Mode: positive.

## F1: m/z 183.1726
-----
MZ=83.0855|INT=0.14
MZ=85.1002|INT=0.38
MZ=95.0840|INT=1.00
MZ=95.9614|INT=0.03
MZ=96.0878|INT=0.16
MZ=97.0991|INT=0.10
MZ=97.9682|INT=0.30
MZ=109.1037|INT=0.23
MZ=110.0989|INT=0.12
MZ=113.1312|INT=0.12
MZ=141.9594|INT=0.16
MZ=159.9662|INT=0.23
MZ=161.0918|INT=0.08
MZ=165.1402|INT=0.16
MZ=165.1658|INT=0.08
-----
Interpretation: Best ion formula, uncertain: C12H23O+. This scan alone may not settle the call. (p = 0.88). Elutes at 6.3 min.
Peak assignments: 113.1312 = C8H17+; 95.0840 = C7H11+; 85.1002 = C6H13+; 83.0855 = C6H11+
Possible structures (probability): Dodecanoic acid, CCCCCCCCCCCC(=O)O as [M+H-H2O]+: 0.23; Geosmin, CC1CCCC2(C)CCCCC12O as [M+H]+: 0.05; other: 0.72

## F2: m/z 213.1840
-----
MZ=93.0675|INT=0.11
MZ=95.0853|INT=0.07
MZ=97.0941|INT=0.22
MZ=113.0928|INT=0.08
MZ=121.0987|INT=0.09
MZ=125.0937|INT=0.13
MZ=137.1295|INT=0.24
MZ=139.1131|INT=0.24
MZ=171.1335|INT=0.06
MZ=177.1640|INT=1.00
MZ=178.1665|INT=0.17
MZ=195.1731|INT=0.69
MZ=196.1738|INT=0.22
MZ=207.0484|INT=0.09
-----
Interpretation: Ion C13H25O2+, likely [M+H]+ of C13H24O2; structure open. This scan alone may not settle the call. (p = 0.79). Elutes at 6.2 min.
Peak assignments: 195.1731 = C13H23O+; 177.1640 = C13H21+; 95.0853 = C7H11+
Possible structures for C13H24O2 [M+H]+ (probability): delta-Tridecalactone, CCCCCCCCC1CCCC(=O)O1: 0.06; 5-nonyloxolan-2-one, CCCCCCCCCC1CCC(=O)O1: 0.04; 5-[(4S)-4-methyloctyl]oxolan-2-one, CCCCC(C)CCCC1CCC(=O)O1: 0.04; other: 0.86

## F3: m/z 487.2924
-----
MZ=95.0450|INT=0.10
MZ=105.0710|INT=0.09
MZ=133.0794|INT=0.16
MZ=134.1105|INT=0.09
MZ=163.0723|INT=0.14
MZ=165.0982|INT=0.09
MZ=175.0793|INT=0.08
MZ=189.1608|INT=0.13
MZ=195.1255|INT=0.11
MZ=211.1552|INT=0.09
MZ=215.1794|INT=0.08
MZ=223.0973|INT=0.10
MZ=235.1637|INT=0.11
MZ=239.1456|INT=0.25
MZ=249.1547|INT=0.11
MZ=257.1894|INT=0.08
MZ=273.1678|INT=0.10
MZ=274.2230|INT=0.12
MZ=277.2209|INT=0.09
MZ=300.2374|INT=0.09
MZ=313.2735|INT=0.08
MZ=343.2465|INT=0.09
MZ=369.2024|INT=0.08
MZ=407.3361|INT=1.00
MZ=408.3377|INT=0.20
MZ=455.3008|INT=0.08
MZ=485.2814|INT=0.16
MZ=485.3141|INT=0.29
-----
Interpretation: Best ion formula, uncertain: C30H44ClO3+. This scan alone may not settle the call. Some main peaks are unassigned, so the spectrum may be mixed. Elutes at 6.2 min.

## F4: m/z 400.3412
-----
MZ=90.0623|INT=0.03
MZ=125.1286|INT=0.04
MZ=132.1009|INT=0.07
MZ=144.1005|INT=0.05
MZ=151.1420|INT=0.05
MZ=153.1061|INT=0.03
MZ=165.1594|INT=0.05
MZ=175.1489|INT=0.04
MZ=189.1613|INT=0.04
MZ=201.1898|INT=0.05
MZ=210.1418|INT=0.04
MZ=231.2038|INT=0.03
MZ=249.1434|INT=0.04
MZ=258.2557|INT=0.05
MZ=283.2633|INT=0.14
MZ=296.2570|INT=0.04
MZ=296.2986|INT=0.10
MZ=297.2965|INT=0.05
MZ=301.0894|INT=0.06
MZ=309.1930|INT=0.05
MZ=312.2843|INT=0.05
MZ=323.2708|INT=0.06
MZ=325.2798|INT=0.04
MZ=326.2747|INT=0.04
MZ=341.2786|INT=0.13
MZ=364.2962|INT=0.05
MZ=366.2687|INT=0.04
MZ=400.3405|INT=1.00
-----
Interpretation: Best ion formula, uncertain: C23H46NO4+. Elutes at 6.2 min.

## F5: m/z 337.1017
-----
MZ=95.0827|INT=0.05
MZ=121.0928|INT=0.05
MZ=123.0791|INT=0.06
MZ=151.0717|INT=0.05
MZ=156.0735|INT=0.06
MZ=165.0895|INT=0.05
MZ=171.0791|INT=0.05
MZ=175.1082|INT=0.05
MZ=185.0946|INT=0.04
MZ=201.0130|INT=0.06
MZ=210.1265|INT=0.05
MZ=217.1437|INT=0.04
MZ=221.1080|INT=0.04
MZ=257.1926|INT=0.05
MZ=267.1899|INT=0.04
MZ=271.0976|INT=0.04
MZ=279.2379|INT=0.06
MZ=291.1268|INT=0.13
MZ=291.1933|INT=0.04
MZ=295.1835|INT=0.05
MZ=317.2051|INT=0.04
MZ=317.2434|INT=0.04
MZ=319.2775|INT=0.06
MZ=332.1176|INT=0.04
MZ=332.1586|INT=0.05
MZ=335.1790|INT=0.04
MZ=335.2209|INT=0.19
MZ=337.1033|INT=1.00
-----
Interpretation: Best ion formula, uncertain: C18H18NaO5+. This ion alone may not settle the call. Elutes at 6.3 min.

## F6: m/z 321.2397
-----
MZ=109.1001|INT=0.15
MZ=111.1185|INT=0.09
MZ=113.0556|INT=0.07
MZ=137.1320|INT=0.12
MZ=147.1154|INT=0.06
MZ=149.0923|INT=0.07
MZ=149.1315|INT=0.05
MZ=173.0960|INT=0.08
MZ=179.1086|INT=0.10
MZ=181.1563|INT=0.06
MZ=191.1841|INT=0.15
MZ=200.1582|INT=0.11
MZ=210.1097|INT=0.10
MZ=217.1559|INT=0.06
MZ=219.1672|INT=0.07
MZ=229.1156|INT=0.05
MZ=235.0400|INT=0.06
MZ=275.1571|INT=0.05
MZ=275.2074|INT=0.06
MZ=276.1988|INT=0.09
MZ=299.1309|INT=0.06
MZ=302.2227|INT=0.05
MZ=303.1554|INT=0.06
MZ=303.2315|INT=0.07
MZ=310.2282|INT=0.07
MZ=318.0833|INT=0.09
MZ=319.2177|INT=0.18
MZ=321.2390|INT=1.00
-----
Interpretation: Ion formula C20H33O3+; adduct and structure open. This scan alone may not settle the call. Elutes at 6.3 min.

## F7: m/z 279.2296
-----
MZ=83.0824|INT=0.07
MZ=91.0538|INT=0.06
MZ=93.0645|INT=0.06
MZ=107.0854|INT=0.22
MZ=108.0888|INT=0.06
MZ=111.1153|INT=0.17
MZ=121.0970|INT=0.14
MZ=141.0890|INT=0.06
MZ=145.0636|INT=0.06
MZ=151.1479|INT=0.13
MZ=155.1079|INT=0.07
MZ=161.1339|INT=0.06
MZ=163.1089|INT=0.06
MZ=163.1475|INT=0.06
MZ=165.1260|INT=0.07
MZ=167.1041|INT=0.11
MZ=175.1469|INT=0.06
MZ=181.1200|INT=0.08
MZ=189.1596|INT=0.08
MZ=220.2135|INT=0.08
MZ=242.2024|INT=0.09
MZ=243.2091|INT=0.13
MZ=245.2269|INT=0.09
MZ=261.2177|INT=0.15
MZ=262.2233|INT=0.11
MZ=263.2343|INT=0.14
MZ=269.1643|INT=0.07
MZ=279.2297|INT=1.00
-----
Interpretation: Best ion formula, uncertain: C18H31O2+. This scan alone may not settle the call. Elutes at 6.2 min.

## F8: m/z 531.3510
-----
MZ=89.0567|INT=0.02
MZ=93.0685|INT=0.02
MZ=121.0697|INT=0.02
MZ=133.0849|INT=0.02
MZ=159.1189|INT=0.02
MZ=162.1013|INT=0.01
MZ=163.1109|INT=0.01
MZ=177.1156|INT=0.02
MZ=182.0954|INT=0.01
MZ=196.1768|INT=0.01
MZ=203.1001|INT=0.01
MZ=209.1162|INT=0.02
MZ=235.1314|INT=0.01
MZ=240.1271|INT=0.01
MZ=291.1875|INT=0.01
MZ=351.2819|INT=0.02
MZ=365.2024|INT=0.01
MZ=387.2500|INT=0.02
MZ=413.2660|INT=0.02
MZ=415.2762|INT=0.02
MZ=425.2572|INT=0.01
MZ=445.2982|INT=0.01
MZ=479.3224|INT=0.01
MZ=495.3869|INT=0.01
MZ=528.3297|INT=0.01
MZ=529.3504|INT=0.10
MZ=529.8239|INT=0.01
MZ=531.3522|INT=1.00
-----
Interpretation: Ion formula C26H52NaO9+; adduct and structure open. This ion alone may not settle the call. Elutes at 6.4 min.

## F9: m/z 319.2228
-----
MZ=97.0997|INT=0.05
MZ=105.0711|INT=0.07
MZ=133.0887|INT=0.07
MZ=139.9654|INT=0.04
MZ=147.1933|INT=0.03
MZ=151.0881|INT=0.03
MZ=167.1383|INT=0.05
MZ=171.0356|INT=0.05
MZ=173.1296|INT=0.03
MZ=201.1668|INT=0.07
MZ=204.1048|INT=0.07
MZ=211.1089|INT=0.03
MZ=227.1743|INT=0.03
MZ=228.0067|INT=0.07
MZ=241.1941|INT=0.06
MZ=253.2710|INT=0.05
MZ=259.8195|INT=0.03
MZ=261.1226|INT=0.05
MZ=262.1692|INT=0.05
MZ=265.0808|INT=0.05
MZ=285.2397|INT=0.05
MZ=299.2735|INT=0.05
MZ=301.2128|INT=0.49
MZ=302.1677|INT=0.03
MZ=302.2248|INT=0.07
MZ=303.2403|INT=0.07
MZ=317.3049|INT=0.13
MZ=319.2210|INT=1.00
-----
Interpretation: Best ion formula, uncertain: C18H32NaO3+. This scan alone may not settle the call. Elutes at 6.3 min.

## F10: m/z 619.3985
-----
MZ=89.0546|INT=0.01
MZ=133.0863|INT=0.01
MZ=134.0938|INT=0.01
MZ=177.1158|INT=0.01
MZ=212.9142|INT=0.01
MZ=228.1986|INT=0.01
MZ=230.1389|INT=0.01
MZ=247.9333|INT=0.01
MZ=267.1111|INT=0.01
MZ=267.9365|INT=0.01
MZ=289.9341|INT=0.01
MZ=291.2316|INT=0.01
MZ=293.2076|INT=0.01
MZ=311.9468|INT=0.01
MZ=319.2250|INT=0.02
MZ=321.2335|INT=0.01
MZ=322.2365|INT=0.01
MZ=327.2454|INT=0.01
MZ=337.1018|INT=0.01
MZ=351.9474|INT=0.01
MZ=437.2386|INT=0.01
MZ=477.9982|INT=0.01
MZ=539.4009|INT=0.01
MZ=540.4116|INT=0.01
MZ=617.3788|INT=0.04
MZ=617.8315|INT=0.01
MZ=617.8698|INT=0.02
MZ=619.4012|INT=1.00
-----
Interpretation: Best ion formula, uncertain: C30H60NaO11+. This ion alone may not settle the call. Elutes at 6.3 min.

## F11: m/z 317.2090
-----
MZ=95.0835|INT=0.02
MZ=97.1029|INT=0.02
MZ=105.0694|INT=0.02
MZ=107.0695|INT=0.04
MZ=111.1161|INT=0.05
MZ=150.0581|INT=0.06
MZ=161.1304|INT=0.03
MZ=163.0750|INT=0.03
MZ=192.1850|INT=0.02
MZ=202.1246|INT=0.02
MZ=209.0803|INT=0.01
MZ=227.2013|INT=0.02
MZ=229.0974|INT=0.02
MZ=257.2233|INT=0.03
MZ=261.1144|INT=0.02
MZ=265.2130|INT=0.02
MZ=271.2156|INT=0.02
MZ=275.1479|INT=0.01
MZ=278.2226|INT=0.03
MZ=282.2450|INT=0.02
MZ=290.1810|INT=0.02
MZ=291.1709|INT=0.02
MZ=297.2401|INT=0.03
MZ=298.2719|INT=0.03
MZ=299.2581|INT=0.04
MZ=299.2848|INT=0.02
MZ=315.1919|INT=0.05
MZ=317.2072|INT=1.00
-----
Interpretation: Best ion formula, uncertain: C20H29O3+. This scan alone may not settle the call. Elutes at 6.2 min.

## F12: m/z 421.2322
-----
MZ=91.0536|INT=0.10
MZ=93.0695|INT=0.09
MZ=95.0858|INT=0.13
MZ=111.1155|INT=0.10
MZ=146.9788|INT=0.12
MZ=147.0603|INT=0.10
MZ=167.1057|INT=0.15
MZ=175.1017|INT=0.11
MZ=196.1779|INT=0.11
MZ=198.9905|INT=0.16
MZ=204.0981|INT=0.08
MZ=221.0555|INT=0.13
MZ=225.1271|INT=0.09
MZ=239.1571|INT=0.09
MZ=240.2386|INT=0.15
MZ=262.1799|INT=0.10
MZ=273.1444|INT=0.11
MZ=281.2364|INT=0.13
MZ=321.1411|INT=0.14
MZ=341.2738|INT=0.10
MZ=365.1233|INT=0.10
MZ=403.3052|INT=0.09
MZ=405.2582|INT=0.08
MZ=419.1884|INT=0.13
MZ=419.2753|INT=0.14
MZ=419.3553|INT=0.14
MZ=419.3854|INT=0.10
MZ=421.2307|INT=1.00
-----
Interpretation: Best ion formula, uncertain: C18H39NaO7P+. Elutes at 6.2 min.

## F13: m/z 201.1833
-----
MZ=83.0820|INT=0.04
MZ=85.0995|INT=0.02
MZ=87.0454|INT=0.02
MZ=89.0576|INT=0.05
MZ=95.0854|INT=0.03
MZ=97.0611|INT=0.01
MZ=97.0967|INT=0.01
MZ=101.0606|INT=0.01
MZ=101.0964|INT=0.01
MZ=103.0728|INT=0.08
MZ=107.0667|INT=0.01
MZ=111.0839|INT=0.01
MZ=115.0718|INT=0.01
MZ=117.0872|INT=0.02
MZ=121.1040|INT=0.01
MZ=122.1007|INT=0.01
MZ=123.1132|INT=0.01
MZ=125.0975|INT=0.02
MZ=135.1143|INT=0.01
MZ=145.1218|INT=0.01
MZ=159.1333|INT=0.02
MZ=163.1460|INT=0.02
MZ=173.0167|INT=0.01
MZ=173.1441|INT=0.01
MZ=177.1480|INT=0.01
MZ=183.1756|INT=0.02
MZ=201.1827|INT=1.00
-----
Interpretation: Ion formula C12H25O2+; adduct and structure open. This scan alone may not settle the call. Elutes at 6.3 min.

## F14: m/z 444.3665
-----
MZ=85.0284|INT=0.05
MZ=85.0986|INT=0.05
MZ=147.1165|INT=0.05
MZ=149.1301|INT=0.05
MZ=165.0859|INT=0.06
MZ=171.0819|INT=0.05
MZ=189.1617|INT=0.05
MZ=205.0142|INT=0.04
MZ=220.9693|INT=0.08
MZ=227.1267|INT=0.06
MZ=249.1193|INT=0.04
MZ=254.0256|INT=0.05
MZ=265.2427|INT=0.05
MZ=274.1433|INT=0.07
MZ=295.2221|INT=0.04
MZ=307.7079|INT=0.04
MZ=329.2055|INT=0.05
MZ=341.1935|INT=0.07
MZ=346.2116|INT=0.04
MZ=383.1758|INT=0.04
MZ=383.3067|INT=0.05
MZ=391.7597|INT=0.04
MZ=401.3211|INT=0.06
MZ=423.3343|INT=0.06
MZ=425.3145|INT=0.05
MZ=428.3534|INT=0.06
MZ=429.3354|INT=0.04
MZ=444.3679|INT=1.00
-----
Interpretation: Best ion formula, uncertain: C25H50NO5+. This scan alone may not settle the call. Elutes at 6.2 min.

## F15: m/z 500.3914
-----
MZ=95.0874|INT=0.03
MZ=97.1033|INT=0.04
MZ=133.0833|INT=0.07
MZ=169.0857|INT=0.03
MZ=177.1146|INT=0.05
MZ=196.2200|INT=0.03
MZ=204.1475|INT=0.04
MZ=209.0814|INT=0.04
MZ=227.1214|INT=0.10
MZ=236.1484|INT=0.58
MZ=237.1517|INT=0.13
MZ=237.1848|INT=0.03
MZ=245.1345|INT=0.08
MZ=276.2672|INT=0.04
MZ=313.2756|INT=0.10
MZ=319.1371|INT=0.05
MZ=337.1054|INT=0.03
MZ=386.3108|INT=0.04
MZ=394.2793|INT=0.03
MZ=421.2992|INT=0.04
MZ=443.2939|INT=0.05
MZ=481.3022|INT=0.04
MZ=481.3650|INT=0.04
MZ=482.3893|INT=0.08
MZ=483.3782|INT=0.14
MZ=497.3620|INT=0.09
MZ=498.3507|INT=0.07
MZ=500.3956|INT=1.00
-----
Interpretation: Best ion formula, uncertain: C28H54NO6+. Elutes at 6.3 min.

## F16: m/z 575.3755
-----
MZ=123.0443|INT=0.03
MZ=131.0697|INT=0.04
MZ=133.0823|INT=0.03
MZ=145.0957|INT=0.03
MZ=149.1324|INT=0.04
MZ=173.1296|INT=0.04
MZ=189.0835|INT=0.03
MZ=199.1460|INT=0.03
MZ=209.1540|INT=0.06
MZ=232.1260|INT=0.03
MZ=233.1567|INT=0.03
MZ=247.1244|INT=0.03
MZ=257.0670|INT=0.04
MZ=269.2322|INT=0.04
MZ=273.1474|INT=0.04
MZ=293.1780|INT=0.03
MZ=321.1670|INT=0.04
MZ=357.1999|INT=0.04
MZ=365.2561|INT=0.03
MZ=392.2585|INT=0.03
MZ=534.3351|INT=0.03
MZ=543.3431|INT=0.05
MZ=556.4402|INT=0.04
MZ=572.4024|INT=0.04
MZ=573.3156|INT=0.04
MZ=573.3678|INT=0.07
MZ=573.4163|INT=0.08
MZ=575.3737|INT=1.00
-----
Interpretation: Ion formula C28H56NaO10+; adduct and structure open. This ion alone may not settle the call. Elutes at 6.4 min.

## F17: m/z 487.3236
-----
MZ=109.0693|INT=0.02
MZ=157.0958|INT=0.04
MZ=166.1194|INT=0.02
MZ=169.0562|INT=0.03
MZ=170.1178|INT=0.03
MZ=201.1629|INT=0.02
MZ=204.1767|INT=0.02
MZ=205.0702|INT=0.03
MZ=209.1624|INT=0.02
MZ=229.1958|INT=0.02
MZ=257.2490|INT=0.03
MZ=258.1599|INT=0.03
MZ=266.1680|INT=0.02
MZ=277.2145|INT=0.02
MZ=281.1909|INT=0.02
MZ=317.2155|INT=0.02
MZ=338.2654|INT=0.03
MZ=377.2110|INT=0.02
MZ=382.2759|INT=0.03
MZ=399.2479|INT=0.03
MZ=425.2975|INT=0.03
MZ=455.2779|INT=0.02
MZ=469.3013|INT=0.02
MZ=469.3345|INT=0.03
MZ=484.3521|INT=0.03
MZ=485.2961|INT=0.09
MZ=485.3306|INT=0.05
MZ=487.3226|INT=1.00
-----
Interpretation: Best ion formula, uncertain: C24H48NaO8+. This ion alone may not settle the call. Elutes at 6.4 min.

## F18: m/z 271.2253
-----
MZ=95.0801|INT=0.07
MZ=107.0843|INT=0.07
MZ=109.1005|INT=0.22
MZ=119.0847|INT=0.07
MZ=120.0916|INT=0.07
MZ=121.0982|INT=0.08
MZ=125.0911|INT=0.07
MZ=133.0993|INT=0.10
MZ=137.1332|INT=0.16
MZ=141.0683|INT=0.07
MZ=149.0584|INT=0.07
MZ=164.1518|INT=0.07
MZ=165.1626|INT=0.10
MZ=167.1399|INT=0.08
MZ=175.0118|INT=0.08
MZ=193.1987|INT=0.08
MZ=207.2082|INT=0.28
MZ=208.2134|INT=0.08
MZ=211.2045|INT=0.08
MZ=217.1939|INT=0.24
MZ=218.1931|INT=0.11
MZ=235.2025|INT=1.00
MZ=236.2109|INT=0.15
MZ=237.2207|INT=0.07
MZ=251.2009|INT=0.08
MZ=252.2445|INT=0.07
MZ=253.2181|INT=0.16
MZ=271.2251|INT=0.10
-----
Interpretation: Best ion formula, uncertain: C16H31O3+. (p = 0.83). Elutes at 6.2 min.
Peak assignments: 271.2251 = precursor; 235.2025 = C16H27O+; 217.1939 = C16H25+; 211.2045 = C14H27O+; 207.2082 = C15H27+; 165.1626 = C12H21+; 133.0993 = C10H13+; 119.0847 = C9H11+; 109.1005 = C8H13+; 107.0843 = C8H11+

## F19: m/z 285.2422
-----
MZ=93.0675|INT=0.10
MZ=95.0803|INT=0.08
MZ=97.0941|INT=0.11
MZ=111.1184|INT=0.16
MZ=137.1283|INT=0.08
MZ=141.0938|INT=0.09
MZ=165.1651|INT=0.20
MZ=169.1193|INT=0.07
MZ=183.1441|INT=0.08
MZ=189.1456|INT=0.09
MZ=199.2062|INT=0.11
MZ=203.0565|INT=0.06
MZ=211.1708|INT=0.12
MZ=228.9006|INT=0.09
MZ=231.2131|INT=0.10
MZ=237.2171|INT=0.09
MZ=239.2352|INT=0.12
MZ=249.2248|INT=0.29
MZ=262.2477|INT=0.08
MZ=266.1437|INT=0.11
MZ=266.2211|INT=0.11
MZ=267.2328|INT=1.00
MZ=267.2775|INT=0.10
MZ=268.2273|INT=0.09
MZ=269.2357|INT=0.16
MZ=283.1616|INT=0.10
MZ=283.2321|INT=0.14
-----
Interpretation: Ion C17H33O3+, likely [M+H]+ of C17H32O3; structure open. Elutes at 6.2 min.

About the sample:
Organism or sample type: Homo sapiens
Acquired on: maXis
Preparation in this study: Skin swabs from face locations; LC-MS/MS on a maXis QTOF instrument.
Sample metadata: material: facial skin swab; treatment: Colgate facial cleanser; time: day 1, 0 hours after first use
Data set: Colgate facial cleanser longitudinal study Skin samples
